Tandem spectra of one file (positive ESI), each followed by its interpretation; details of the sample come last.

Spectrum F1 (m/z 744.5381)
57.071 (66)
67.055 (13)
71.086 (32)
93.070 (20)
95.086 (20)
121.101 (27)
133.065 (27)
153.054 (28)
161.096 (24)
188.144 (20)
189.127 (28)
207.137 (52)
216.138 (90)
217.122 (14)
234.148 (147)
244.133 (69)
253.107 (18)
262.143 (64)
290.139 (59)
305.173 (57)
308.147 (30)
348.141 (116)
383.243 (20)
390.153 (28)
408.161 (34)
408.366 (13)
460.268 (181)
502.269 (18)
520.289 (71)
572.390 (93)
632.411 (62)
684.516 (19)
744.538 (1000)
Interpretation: Precursor loses C2H4O2 to 684.516. Fragments with one fitting formula: 121.101 C9H13+, 71.086 C5H11+, 57.071 C4H9+. Formula candidates: C42H75NNaO8+ 0.10. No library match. Elutes at 606 s.

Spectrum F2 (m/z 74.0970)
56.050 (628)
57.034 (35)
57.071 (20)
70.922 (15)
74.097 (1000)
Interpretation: Ion formula probably C4H12N+. Elutes at 607 s.

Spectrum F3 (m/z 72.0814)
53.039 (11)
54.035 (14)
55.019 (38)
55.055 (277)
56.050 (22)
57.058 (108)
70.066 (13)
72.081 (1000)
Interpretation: Precursor loses NH3 to 55.055. Ion C4H10N+, likely [M+H]+ of C4H9N; structure open. Estimated probability 0.90. Elutes at 611 s.
Ranked candidates: Pyrrolidine, C1CCNC1 as [M+H]+: 0.42; 1-amino-2-methylpropan-2-ol, CC(C)(O)CN as [M+H-H2O]+: 0.05; none of these: 0.53

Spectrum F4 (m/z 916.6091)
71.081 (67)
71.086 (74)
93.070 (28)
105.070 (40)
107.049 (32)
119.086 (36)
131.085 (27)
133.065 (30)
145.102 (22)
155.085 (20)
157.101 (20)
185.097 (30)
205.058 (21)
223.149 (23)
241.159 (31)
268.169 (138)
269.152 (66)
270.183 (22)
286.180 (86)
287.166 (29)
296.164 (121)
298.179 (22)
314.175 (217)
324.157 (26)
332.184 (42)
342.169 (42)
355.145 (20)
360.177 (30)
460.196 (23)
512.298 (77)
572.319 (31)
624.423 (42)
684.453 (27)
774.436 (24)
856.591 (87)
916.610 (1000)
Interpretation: Precursor loses C2H4O2 to 856.591. Fragments with one fitting formula: 119.086 C9H11+, 105.070 C8H9+, 71.086 C5H11+. No formula scored well. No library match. Elutes at 606 s.

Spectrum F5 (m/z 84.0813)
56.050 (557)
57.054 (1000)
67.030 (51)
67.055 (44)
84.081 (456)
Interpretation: Precursor loses C2H4 to 56.050. Peaks explained: 67.055 C5H7+, 56.050 C3H6N+. Ion C5H10N+, likely [M+H]+ of C5H9N; structure open. Elutes at 610 s.

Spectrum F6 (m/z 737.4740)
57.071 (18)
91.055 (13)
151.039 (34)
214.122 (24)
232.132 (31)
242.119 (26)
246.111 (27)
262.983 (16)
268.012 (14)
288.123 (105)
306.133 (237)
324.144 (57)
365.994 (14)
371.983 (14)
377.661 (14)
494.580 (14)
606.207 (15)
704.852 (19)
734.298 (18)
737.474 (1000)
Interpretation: Ion formula probably C46H66NaO6+. Another ion of the same compound would help confirm this. Elutes at 610 s.

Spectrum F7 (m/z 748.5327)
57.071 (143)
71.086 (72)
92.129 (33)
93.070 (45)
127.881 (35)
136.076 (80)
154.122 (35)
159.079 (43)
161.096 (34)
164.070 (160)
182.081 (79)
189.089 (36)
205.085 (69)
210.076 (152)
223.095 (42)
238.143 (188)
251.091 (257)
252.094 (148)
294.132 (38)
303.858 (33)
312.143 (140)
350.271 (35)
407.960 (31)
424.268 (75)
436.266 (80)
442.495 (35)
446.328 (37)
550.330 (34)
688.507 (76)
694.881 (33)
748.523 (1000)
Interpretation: Fragments with one fitting formula: 93.070 C7H9+, 71.086 C5H11+, 57.071 C4H9+. No formula scored well. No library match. Elutes at 610 s.

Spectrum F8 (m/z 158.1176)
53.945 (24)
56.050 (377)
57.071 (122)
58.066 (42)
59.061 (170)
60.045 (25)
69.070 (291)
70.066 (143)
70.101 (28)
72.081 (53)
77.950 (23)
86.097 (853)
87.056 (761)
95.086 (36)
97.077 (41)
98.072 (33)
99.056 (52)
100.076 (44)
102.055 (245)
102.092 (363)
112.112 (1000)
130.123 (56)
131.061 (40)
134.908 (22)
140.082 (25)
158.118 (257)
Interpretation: Precursor loses CH2O2 to 112.112, C4H8 to 102.055. Ion C8H16NO2+, likely [M+H]+ of C8H15NO2; structure open. Estimated probability 0.85. Elutes at 608 s.
Ranked candidates for C8H15NO2 [M+H]+: 2-(ethenylamino)-4-methylpentanoic acid, C=CNC(CC(C)C)C(=O)O: 0.13; 2-methyl-4-(2-methylpropyl)-1,3-oxazolidin-5-one, CC(C)CC1NC(C)OC1=O: 0.04; none of these: 0.83

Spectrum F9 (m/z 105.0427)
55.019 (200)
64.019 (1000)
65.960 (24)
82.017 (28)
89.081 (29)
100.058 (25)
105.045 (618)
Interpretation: No formula scored well. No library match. Elutes at 605 s.

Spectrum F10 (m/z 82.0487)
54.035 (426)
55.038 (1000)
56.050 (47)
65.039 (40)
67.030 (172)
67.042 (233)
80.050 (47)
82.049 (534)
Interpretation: Precursor loses HCN to 55.038. No formula scored well. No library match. Elutes at 608 s.

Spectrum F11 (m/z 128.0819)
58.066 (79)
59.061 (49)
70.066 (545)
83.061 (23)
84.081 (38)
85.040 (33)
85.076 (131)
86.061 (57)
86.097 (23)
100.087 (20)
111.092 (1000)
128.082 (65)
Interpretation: Precursor loses HNCO to 85.076. Assigned ions: 86.061 C4H8NO+, 85.076 C4H9N2+, 70.066 C4H8N+, 59.061 C2H7N2+, 58.066 C3H8N+. Ion formula probably C5H10N3O+. Some main peaks are unassigned, so the spectrum may be mixed. Elutes at 610 s.

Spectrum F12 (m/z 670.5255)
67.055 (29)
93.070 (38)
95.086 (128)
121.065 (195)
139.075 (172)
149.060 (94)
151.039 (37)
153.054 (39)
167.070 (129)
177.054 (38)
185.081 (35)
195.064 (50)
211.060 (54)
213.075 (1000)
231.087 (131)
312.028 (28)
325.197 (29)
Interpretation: Peaks explained: 213.075 C10H13O5+, 139.075 C8H11O2+, 121.065 C8H9O+. Ion C38H72NO8+, likely [M+NH4]+ of C38H68O8; structure open. Estimated probability 0.89. Elutes at 608 s.

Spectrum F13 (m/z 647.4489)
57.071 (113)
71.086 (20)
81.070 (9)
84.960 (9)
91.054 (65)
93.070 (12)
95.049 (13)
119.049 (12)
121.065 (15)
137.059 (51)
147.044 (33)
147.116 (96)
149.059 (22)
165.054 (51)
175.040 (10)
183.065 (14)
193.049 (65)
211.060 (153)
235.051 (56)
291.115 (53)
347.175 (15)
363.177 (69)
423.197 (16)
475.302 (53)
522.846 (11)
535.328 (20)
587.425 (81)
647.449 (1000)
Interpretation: Ion C36H64NaO8+, likely [M+Na]+ of C36H64O8; structure open. Another ion of the same compound would help confirm this. Estimated probability 0.73. Elutes at 613 s.

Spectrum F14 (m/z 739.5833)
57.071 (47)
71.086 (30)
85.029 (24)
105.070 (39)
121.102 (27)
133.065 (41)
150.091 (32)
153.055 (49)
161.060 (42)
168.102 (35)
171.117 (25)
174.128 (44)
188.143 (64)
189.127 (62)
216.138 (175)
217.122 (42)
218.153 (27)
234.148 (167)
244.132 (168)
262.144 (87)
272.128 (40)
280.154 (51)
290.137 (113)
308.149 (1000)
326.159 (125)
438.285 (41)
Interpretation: Formula candidates: C42H79N2O8+ 0.20. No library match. Elutes at 609 s.

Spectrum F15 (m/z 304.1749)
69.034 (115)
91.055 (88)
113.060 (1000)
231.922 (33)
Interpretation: Peaks explained: 113.060 C6H9O2+, 69.034 C4H5O+. Likely C=C(C)C(=O)OCCOCCOCCOC(=O)C(=C)C (C14H22O6, [M+NH4]+). Estimated probability 0.75. Elutes at 611 s.
Ranked candidates for C14H22O6 [M+NH4]+: C=C(C)C(=O)OCCOCCOCCOC(=O)C(=C)C: 0.75; none of these: 0.25

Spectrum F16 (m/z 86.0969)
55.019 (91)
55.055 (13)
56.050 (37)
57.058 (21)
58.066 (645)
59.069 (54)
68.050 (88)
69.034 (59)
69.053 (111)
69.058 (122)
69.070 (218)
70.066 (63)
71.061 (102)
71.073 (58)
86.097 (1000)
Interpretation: Precursor loses NH3 to 69.070, C2H4 to 58.066. Fragment formulas: 70.066 C4H8N+, 69.070 C5H9+, 58.066 C3H8N+. Ion C5H12N+, likely [M+H]+ of C5H11N; structure open. Estimated probability 0.78. Elutes at 611 s.

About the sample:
Mass spectrometer: Q Exactive Plus
Preparation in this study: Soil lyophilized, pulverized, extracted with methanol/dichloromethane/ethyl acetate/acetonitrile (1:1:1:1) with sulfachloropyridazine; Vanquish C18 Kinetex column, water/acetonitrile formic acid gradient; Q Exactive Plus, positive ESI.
Material: backyard soil
State: AL
Extract: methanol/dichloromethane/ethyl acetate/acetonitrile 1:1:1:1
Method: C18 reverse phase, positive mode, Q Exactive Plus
Setting: city: Vestavia Hills
Data set: Universtiy of Oklahoma USA soils 2019
Tags: soil, citizen science
Accession: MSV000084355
